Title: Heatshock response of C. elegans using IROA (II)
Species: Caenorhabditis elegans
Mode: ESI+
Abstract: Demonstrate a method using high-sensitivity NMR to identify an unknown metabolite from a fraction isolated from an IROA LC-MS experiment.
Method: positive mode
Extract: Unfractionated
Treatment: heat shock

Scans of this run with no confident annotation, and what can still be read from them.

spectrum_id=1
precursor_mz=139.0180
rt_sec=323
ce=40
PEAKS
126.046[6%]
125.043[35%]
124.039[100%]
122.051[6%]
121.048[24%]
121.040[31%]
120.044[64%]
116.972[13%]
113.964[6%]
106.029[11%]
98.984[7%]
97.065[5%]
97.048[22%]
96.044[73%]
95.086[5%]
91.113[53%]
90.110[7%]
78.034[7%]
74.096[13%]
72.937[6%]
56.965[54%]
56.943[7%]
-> By mass alone: 78.034 C5H4N+. The spectrum may be mixed.

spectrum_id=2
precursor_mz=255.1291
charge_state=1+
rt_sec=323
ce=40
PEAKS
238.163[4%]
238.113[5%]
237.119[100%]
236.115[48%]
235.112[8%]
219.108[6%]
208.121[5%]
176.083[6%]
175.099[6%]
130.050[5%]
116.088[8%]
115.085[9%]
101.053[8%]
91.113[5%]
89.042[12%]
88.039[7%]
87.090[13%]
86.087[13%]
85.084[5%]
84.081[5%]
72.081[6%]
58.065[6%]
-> Precursor loses H2O to 237.119. By mass alone: 72.081 C4H10N+, 58.065 C3H8N+.

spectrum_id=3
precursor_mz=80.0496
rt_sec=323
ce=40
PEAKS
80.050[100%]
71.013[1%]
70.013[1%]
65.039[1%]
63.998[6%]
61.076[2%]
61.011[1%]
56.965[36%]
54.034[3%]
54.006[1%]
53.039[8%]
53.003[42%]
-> Ion formula probably C5H6N+. This spectrum alone may not be enough to confirm it.

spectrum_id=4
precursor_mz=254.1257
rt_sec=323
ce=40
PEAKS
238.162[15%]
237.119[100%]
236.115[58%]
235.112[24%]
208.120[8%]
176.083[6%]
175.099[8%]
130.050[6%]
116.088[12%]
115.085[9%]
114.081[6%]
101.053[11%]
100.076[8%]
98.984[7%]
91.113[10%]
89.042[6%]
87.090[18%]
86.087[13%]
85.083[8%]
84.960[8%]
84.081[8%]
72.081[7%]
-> Precursor loses H2O to 236.115. By mass alone: 100.076 C5H10NO+, 84.081 C5H10N+, 72.081 C4H10N+.

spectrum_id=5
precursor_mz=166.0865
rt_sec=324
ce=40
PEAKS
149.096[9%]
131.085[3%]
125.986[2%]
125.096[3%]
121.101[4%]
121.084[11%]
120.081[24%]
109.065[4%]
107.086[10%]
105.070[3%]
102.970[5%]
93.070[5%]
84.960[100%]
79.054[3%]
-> Precursor loses CH2O2 to 120.081. By mass alone: 120.081 C8H10N+, 107.086 C8H11+.

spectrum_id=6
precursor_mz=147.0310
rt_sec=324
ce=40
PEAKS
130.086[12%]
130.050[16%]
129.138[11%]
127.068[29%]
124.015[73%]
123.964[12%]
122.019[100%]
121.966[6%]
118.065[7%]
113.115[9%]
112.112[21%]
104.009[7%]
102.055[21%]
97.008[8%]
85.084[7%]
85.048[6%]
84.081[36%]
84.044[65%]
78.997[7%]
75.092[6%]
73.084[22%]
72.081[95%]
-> By mass alone: 84.044 C4H6NO+. The spectrum may be mixed.

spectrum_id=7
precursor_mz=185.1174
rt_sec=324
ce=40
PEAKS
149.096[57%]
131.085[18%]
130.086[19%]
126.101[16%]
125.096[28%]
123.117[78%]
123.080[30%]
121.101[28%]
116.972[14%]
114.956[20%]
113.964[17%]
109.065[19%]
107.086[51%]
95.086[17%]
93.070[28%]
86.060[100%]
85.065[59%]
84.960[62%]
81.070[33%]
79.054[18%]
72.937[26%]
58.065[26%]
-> Likely formula C10H16O3 ([M+H]+, ion C10H17O3+). Confidence 0.78.
Peaks:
- 79.054: C6H7+
- 81.070: C6H9+
- 85.065: C5H9O+
- 93.070: C7H9+ loss of C3H8O3
- 95.086: C7H11+ loss of C3H6O3
- 107.086: C8H11+ loss of C2H6O3
- 109.065: C7H9O+ loss of C3H8O2
- 121.101: C9H13+ loss of CH2O2 + H2O
- 123.080: C8H11O+ loss of C2H6O2
- 123.117: C9H15+ loss of CH2O3
- 125.096: C8H13O+ loss of C2H4O2
- 131.085: C10H11+ loss of 3 H2O
- 149.096: C10H13O+ loss of 2 H2O

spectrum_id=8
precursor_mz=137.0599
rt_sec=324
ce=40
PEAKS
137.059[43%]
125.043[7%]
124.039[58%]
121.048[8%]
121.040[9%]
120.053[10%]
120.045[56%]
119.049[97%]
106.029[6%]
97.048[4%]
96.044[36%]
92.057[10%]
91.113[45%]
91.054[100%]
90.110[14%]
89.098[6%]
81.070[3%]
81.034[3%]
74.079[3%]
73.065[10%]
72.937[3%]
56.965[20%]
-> Likely formula C8H8O2 ([M+H]+, ion C8H9O2+). The spectrum may be mixed.
